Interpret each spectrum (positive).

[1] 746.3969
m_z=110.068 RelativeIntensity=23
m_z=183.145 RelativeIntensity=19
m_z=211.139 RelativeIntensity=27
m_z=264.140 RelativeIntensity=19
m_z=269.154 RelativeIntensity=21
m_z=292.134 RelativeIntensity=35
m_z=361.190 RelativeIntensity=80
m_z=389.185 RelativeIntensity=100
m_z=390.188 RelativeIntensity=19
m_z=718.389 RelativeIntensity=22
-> C38H52N9O7+; most likely C38H51N9O7 as [M+H]+. No structure assigned. This scan alone may not settle the call. Confidence 0.87. Elutes at 5.8 min.
Fragment ions: 211.139: C6H19N4O4+; 269.154: C18H21O2+; 292.134: C19H18NO2+; 361.190: C23H25N2O2+; 389.185: C24H25N2O3+
Candidates for C38H51N9O7 [M+H]+, with the chance of each: CC(C)CC1NC(=O)C2CCCN2C(=O)C(Cc2cnc[nH]2)NC(=O)CNC(=O)C2CCCN2C(=O)C2CCCN2C(=O)C(Cc2ccccc2)NC1=O (0.39); CCC(C)C1NC(=O)C2CCCN2C(=O)C(Cc2c[nH]cn2)NC(=O)CNC(=O)C2CCCN2C(=O)C2CCCN2C(=O)C(Cc2ccccc2)NC1=O (in silico) (0.04); other (0.57)

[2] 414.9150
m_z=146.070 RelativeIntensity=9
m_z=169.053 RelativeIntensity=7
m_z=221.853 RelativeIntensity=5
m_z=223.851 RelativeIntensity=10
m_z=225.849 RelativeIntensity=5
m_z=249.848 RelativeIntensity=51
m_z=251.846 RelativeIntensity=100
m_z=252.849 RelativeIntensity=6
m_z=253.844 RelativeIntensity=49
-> Reads as inorganic or metal-containing ion. Confidence 0.80. Elutes at 5.9 min.

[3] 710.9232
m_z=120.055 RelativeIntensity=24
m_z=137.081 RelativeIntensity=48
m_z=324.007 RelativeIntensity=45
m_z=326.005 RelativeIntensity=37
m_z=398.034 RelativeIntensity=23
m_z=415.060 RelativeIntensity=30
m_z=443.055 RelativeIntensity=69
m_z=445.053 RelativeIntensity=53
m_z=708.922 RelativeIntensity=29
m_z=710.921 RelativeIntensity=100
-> No annotation. Elutes at 5.9 min.

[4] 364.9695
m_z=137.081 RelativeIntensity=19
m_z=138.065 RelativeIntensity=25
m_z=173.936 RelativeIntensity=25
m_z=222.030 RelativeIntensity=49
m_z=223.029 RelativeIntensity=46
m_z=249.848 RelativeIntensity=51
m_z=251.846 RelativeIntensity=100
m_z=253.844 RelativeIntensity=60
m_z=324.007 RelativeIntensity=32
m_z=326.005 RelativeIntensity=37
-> Not annotated. Elutes at 5.9 min.

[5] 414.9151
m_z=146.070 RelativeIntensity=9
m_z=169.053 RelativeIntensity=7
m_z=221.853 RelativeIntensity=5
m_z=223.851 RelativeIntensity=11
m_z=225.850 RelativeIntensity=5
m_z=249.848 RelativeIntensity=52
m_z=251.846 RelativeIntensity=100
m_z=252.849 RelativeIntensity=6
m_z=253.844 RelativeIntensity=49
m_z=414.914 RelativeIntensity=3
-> Reads as inorganic or metal-containing ion. Confidence 0.80. Elutes at 5.9 min.

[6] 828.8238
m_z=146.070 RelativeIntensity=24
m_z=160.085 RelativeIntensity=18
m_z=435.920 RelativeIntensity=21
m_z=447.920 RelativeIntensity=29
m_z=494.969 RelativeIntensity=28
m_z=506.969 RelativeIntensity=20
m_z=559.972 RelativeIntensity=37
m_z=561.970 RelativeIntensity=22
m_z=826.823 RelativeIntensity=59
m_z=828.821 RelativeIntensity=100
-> No annotation. Elutes at 5.9 min.

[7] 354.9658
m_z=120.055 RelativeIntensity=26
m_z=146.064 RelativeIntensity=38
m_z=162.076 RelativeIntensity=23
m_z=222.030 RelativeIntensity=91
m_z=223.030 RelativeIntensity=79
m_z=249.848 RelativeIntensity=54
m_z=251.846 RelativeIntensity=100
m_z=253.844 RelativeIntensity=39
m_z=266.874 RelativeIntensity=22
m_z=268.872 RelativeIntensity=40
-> Unknown. Elutes at 5.9 min.

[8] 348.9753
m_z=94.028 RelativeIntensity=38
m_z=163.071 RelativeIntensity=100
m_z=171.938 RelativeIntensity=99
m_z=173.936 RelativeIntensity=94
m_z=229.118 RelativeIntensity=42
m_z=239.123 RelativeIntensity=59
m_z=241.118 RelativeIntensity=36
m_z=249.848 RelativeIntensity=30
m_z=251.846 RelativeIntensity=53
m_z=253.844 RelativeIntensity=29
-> No annotation. Elutes at 5.9 min.

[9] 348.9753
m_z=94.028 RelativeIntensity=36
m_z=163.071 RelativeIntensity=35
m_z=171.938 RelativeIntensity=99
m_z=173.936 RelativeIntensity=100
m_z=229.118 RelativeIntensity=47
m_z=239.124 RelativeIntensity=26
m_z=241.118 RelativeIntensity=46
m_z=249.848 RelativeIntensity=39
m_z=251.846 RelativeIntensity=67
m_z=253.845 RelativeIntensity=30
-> Not annotated. Elutes at 5.9 min.

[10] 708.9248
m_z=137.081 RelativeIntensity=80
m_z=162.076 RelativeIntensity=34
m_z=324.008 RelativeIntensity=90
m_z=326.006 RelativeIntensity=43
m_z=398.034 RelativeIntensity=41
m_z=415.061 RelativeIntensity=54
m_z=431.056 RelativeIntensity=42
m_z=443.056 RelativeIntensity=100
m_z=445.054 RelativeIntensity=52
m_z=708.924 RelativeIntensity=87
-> Not annotated. Elutes at 6.0 min.

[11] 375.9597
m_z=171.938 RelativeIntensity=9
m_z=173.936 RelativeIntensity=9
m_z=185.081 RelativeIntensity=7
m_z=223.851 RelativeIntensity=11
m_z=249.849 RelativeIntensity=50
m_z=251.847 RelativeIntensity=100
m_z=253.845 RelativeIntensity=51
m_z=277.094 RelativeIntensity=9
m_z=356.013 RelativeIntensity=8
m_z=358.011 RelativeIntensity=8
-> Reads as inorganic or metal-containing ion. Confidence 0.80. Elutes at 6.0 min.

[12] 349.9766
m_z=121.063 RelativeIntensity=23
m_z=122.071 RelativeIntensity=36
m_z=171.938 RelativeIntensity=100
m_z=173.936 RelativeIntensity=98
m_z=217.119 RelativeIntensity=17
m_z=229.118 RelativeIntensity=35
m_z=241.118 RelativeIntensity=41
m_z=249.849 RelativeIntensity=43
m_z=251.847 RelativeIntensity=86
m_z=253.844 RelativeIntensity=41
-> By mass alone: 122.071 C6H8N3+. Elutes at 6.0 min.

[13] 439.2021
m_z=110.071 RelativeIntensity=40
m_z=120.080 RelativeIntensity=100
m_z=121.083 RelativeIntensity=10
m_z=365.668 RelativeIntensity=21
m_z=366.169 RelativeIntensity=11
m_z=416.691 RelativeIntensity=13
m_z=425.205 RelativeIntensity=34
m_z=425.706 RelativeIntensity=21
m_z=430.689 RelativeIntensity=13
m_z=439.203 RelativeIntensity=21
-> By mass alone: 120.080 C8H10N+, 110.071 C5H8N3+. Commonly read as 120.080 (phenylalanine immonium), 110.071 (histidine immonium), though other structures fit. Elutes at 6.0 min.

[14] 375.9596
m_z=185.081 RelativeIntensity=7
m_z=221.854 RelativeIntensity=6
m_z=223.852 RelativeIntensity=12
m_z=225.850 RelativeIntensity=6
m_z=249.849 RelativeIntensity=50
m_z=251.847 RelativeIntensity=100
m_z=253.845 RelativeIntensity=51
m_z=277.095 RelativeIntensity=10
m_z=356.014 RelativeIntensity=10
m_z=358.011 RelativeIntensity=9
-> Reads as inorganic or metal-containing ion. Confidence 0.80. Elutes at 6.0 min.

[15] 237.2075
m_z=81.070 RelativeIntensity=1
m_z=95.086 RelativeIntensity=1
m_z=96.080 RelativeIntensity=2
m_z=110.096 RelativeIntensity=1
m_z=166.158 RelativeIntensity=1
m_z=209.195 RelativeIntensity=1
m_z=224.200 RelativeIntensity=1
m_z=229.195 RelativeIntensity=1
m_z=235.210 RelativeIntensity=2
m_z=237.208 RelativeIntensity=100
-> By mass alone: 166.158 C11H20N+, 110.096 C7H12N+, 96.080 C6H10N+. Elutes at 6.0 min.

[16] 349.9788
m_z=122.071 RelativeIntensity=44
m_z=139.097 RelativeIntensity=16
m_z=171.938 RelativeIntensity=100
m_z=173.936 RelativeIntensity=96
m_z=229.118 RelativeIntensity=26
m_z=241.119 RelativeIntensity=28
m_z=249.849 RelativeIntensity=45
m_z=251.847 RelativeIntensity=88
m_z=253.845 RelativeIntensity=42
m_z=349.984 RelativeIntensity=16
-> By mass alone: 122.071 C6H8N3+. Elutes at 6.0 min.

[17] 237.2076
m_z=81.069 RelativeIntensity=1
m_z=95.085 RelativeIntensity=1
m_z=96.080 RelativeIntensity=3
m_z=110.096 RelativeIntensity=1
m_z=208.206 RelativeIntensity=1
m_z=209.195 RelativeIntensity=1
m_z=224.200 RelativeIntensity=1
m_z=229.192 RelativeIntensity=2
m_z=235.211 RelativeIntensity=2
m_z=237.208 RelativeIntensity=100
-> By mass alone: 110.096 C7H12N+, 96.080 C6H10N+. Elutes at 6.1 min.

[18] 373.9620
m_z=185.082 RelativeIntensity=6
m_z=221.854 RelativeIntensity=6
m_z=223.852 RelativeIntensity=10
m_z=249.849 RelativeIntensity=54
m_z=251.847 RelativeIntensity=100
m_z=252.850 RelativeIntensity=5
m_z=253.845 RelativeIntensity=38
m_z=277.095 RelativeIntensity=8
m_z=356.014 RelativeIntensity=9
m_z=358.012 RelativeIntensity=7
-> Reads as inorganic or metal-containing ion. Confidence 0.80. Elutes at 6.1 min.

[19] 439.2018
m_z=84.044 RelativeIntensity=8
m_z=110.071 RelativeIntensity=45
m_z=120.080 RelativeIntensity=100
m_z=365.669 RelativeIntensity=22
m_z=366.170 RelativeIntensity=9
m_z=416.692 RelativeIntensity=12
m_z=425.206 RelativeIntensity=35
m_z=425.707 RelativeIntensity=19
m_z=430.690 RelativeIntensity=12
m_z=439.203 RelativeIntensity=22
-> By mass alone: 120.080 C8H10N+, 110.071 C5H8N3+, 84.044 C4H6NO+. Commonly read as 120.080 (phenylalanine immonium), 110.071 (histidine immonium), though other structures fit. Elutes at 6.1 min.

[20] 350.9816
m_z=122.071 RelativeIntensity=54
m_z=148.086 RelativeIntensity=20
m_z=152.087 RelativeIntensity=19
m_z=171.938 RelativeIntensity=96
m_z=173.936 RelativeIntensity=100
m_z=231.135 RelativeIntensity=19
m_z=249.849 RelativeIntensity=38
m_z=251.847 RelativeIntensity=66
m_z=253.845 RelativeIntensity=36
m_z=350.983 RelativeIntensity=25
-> By mass alone: 148.086 C8H10N3+, 122.071 C6H8N3+. Elutes at 6.1 min.

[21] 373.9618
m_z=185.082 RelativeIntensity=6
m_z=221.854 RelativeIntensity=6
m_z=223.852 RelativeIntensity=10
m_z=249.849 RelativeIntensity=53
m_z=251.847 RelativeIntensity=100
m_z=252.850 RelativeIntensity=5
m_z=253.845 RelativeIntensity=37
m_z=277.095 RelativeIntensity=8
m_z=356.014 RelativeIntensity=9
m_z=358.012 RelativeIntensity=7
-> Reads as inorganic or metal-containing ion. Confidence 0.80. Elutes at 6.1 min.

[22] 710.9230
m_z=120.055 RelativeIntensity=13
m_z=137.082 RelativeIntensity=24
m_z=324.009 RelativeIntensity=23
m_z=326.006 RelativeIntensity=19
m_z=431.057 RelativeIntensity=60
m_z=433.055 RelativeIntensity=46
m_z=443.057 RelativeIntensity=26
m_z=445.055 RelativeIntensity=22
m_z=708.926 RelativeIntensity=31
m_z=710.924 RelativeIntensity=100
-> By mass alone: 120.055 C6H6N3+. Elutes at 6.1 min.

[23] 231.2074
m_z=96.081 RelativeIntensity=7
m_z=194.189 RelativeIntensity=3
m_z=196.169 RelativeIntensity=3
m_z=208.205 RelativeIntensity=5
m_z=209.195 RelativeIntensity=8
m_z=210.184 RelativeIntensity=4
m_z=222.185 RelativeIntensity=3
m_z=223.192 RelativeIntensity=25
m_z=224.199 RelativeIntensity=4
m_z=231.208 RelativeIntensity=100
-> No confident match or formula. Elutes at 6.2 min.

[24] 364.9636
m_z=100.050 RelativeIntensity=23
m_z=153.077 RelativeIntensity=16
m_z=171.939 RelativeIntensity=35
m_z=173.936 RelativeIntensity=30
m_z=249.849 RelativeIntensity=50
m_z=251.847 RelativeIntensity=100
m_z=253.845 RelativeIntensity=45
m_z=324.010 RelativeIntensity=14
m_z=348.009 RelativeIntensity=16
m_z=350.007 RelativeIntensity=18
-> By mass alone: 153.077 C6H9N4O+, 100.050 C3H6N3O+. Elutes at 6.2 min.

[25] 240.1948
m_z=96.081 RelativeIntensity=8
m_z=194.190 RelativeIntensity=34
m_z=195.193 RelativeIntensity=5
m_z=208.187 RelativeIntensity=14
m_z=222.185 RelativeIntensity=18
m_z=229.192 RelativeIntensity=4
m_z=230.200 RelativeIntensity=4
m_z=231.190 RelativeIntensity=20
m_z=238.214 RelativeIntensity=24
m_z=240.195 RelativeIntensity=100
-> Best ion formula, uncertain: C14H26NO2+. Elutes at 6.2 min.

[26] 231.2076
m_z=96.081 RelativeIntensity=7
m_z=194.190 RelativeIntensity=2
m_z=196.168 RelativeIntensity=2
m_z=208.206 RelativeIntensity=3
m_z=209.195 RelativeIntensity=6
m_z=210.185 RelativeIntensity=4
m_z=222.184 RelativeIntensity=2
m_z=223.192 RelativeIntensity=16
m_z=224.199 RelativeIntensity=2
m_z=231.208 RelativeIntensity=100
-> Unassigned. Elutes at 6.2 min.

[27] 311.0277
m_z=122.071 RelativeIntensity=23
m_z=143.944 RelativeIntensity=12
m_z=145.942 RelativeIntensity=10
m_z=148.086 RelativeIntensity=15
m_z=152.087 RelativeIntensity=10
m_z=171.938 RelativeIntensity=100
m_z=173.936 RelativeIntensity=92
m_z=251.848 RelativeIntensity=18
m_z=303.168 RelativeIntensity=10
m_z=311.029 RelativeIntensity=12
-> Not annotated. Elutes at 6.2 min.

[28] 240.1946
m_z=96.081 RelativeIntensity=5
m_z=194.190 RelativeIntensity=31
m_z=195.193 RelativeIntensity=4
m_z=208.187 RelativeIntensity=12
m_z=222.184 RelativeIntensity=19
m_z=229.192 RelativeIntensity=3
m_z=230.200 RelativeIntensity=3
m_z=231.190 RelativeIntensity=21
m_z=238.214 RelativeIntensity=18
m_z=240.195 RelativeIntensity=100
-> Best ion formula, uncertain: C14H26NO2+. Elutes at 6.2 min.

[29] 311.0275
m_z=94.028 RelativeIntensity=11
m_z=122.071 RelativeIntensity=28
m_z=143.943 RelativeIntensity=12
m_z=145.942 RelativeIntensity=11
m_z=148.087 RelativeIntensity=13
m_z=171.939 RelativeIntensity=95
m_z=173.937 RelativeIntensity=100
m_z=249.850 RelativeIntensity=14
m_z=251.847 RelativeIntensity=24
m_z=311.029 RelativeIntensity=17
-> By mass alone: 94.028 C5H4NO+. Elutes at 6.2 min.

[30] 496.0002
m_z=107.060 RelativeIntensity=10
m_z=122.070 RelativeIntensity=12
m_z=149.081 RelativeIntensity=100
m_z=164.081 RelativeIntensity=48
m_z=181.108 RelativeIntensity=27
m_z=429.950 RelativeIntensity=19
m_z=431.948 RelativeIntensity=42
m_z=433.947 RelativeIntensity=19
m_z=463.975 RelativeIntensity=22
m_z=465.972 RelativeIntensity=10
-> By mass alone: 107.060 C6H7N2+. Elutes at 6.2 min.

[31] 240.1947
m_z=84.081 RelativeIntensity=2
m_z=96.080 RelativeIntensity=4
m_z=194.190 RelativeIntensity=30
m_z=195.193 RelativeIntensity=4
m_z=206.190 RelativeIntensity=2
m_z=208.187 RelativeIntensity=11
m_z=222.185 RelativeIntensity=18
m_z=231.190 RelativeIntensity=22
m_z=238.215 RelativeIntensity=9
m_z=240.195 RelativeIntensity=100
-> Best ion formula, uncertain: C14H26NO2+. Confidence 0.66. Elutes at 6.2 min.
Fragment ions: 84.081: C5H10N+; 96.080: C6H10N+; 194.190: C13H24N+ (CH2O2 lost); 222.185: C14H24NO+ (H2O lost); 240.195: C14H26NO2+ precursor

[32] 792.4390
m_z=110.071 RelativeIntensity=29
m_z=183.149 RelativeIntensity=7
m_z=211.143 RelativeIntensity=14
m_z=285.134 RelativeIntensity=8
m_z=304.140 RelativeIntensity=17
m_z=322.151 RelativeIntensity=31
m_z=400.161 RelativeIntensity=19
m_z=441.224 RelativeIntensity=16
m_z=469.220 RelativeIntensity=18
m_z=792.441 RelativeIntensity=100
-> By mass alone: 110.071 C5H8N3+. Commonly read as 110.071 (histidine immonium), though other structures fit. Elutes at 6.2 min.

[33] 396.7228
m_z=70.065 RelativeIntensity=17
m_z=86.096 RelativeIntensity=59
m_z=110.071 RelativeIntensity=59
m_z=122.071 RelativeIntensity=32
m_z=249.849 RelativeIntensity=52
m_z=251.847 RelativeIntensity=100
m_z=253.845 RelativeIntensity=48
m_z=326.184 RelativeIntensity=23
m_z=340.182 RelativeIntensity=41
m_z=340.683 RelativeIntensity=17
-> By mass alone: 122.071 C6H8N3+, 110.071 C5H8N3+, 86.096 C5H12N+, 70.065 C4H8N+. Commonly read as 110.071 (histidine immonium), 86.096 (leucine or isoleucine immonium), 70.065 (proline immonium), though other structures fit. Elutes at 6.2 min.

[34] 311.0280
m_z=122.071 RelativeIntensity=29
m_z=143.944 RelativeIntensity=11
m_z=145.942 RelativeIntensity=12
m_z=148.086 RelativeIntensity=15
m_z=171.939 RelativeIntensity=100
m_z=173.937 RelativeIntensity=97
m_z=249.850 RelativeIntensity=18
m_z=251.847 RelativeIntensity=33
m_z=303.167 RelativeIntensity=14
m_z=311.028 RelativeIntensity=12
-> Unknown. Elutes at 6.2 min.

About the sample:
Organism: Stylissa (sponge)
Material: frozen sponge tissue
Setting: Guam
Method: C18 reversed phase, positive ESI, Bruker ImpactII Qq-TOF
Extract: dichloromethane-methanol (1:1)
Study: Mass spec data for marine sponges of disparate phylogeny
Tags: Marine sponge, Natural products
